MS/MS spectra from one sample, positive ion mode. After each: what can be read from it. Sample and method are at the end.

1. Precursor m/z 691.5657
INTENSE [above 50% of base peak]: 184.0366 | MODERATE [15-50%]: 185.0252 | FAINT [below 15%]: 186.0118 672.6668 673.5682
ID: Likely inorganic or metal-containing ion. This scan alone may not settle the call. RT 17.2 min.

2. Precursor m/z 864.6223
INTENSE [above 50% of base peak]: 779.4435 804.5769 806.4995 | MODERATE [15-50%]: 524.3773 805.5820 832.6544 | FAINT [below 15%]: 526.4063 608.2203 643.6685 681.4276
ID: Tentative composition C46H90NO11S+. This scan alone may not settle the call. Much of the strong signal is not assigned to this ion. RT 17.3 min.

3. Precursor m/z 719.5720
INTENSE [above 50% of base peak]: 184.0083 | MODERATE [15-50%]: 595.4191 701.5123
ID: A weak lead: SM 34:1;O3, C39H79N2O7P, [M+H]+. This scan alone may not settle the call. RT 17.5 min.

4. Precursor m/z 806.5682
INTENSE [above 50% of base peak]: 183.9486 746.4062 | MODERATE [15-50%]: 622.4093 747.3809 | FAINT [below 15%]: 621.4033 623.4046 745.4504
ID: Tentative composition C46H81NO8P+. This scan alone may not settle the call. Much of the strong signal is not assigned to this ion. RT 17.6 min.

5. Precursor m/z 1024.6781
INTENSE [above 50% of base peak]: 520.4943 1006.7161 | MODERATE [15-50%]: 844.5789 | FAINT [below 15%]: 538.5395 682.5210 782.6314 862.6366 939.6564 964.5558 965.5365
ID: Tentative composition C52H98NO18+. This scan alone may not settle the call. Much of the strong signal is not assigned to this ion. RT 17.7 min.

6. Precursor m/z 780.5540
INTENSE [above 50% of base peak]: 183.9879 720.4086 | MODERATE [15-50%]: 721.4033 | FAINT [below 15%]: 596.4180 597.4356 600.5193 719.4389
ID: Tentative composition C44H79NO8P+. Much of the strong signal is not assigned to this ion. RT 17.8 min.

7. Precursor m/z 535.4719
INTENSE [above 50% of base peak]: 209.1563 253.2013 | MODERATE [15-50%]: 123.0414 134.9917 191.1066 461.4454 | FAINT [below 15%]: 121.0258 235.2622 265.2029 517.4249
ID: Ion formula C34H63O4+; adduct and structure open. This scan alone may not settle the call. Much of the strong signal is not assigned to this ion. RT 18.0 min.

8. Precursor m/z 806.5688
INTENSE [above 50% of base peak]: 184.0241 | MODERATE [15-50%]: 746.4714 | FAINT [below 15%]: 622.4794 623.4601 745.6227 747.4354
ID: Ion C46H81NO8P+, likely [M+H]+ of C46H80NO8P; structure open. This scan alone may not settle the call. RT 18.0 min.
Fragment ions: 184.0241 C7H6NO5+; 622.4794 C33H69NO7P+

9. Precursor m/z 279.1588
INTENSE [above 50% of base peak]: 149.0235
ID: [M+H]+ of C16H22O4; a weak lead is Dibutyl phthalate, CCCCOC(=O)c1ccccc1C(=O)OCCCC or something close to it. Class: Benzene and substituted derivatives. RT 18.0 min.
Ranked candidates for C16H22O4 [M+H]+: 52% Dibutyl phthalate, CCCCOC(=O)c1ccccc1C(=O)OCCCC; 7% Diisobutyl phthalate, CC(C)COC(=O)c1ccccc1C(=O)OCC(C)C; 5% MEHP, CCCCC(CC)COC(=O)c1ccccc1C(=O)O; 36% none of these
Fragment ions: 149.0235 C8H5O3+

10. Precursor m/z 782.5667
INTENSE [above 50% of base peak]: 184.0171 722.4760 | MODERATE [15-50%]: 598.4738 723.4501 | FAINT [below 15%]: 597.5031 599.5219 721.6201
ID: Tentative composition C44H81NO8P+. This scan alone may not settle the call. Much of the strong signal is not assigned to this ion. RT 19.0 min.

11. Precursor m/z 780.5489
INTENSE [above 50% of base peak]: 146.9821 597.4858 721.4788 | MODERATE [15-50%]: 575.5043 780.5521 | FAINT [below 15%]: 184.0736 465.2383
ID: Ion C42H80NNaO8P+, likely [M+Na]+ of C42H80NO8P; structure open. RT 19.0 min.
Fragment ions: 146.9821 C2H5NaO4P+; 575.5043 C37H67O4+; 721.4788 C39H71NaO8P+ (loss of C3H9N); 780.5521 C42H80NNaO8P+ (precursor)

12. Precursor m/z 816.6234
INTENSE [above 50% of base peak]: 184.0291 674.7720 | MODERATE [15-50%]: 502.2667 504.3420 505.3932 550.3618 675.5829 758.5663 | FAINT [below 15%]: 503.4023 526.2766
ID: Tentative composition C44H87N3O8P+. Another ion of the same compound would help confirm this. RT 19.2 min.
Fragment ions: 184.0291 C8H9O3P+•; 504.3420 C21H51N3O8P+; 550.3618 C26H53N3O7P+

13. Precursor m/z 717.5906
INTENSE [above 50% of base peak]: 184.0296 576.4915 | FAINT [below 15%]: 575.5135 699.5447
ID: Tentative composition C40H82N2O6P+. This scan alone may not settle the call. RT 19.3 min.

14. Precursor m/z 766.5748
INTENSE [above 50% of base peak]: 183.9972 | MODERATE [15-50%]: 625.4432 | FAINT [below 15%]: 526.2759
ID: Tentative composition C44H81NO7P+. This scan alone may not settle the call. Much of the strong signal is not assigned to this ion. RT 19.5 min.

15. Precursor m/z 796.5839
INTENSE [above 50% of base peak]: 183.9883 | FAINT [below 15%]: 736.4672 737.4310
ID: Tentative composition C45H83NO8P+. This scan alone may not settle the call. RT 19.6 min.

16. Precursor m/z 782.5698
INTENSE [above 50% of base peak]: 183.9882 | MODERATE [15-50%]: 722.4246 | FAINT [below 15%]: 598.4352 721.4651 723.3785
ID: Tentative composition C44H81NO8P+. RT 19.7 min.

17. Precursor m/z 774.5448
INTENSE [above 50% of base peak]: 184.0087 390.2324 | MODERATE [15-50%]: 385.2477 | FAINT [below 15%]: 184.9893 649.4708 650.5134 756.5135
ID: Ion formula C45H77NO7P+; adduct and structure open. This scan alone may not settle the call. RT 19.8 min.

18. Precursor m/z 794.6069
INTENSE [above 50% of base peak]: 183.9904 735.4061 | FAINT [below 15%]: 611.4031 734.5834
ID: Ion formula C46H85NO7P+; adduct and structure open. This scan alone may not settle the call. RT 19.9 min.

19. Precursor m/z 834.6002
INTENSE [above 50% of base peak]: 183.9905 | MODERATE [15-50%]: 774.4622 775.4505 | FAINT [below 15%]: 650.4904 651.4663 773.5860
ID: Ion formula C48H85NO8P+; adduct and structure open. This scan alone may not settle the call. RT 20.0 min.

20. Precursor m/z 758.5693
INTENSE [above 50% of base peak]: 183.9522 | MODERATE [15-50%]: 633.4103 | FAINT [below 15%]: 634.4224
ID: Tentative composition C42H81NO8P+. This scan alone may not settle the call. Much of the strong signal is not assigned to this ion. RT 20.0 min.

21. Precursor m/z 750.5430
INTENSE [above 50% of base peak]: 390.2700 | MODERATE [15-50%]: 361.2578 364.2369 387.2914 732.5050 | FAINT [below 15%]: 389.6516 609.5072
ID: Tentative composition C43H77NO7P+. RT 20.2 min.

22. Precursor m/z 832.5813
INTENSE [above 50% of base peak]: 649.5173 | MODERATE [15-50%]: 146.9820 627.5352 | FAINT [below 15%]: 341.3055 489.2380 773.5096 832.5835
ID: A weak lead: PC 38:4, C46H84NO8P, [M+Na]+. RT 20.7 min.
Fragment ions: 146.9820 C2H5NaO4P+; 341.3055 C21H41O3+; 489.2380 C25H39NaO6P+; 627.5352 C41H71O4+; 773.5096 C43H75NaO8P+ (loss of C3H9N); 832.5835 C46H84NNaO8P+ (precursor)

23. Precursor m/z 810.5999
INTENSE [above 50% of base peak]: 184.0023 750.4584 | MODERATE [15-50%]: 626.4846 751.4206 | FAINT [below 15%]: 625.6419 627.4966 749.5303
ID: Tentative composition C46H85NO8P+. This scan alone may not settle the call. Much of the strong signal is not assigned to this ion. RT 20.9 min.

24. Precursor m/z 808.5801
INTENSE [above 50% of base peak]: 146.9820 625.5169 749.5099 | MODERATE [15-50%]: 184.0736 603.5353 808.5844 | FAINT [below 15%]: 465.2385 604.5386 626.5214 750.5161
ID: Ion formula C44H84NNaO8P+; adduct and structure open. Class: Glycerophospholipids. RT 21.0 min.
Fragment ions: 146.9820 C2H5NaO4P+; 603.5353 C39H71O4+; 749.5099 C41H75NaO8P+ (loss of C3H9N); 808.5844 C44H84NNaO8P+ (precursor)

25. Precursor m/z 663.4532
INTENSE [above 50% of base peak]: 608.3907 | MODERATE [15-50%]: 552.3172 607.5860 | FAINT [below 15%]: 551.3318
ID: Tentative composition C42H64O4P+. Much of the strong signal is not assigned to this ion. RT 21.1 min.

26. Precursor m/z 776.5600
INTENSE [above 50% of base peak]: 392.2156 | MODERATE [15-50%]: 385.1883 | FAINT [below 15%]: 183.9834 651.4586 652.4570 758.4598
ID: Ion formula C45H79NO7P+; adduct and structure open. This scan alone may not settle the call. RT 21.4 min.

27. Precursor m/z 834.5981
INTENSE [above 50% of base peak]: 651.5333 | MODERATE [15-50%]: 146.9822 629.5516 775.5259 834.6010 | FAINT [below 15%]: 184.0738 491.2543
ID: Tentative composition C46H86NNaO8P+. RT 21.4 min.
Fragment ions: 146.9822 C2H5NaO4P+; 629.5516 C41H73O4+; 775.5259 C43H77NaO8P+ (loss of C3H9N); 834.6010 C46H86NNaO8P+ (precursor)

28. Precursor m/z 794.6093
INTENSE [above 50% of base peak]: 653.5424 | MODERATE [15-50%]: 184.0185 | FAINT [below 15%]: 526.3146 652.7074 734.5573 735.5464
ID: Tentative composition C46H85NO7P+. This scan alone may not settle the call. RT 21.6 min.

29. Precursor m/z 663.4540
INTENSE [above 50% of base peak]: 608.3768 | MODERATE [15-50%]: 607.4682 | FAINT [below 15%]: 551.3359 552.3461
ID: Tentative composition C42H64O4P+. This scan alone may not settle the call. Much of the strong signal is not assigned to this ion. RT 21.6 min.

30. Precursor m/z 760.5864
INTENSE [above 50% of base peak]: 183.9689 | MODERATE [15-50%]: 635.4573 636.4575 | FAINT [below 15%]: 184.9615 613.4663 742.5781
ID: Tentative composition C42H83NO8P+. This scan alone may not settle the call. Much of the strong signal is not assigned to this ion. RT 21.8 min.

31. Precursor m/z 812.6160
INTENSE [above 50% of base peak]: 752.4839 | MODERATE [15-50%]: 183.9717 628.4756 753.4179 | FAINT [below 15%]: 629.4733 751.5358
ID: Tentative composition C46H87NO8P+. This scan alone may not settle the call. Much of the strong signal is not assigned to this ion. RT 22.0 min.

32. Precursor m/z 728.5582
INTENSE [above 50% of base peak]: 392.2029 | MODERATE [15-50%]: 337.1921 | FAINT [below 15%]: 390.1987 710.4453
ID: Tentative composition C41H79NO7P+. This scan alone may not settle the call. RT 22.1 min.

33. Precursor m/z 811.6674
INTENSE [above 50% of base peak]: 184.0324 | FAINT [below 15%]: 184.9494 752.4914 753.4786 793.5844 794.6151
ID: Tentative composition C47H92N2O6P+. This scan alone may not settle the call. RT 22.2 min.

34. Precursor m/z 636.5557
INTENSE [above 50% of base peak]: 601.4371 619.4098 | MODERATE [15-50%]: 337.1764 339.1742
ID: Tentative composition C39H74NO5+. This scan alone may not settle the call. Much of the strong signal is not assigned to this ion. RT 22.3 min.

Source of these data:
MS platform: LTQ Velos ETD
Method: LC-MS/MS lipidomics positive mode
Run type: pooled QC
Project: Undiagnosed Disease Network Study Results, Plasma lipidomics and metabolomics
